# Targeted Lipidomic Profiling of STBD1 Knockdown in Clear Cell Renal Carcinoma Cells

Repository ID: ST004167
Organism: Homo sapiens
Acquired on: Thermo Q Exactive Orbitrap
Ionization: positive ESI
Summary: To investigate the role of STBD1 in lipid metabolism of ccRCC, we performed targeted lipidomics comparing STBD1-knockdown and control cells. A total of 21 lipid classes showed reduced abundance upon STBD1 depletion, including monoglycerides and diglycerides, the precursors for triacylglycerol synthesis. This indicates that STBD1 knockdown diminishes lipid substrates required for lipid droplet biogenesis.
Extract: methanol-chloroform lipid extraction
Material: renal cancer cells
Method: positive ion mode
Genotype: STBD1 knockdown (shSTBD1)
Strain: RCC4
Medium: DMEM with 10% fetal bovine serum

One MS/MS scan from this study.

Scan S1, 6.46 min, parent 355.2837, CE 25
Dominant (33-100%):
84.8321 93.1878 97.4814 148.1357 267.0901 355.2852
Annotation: Best ion formula, uncertain: C21H39O4+. This scan alone may not settle the call. Much of the strong signal is not assigned to this ion.
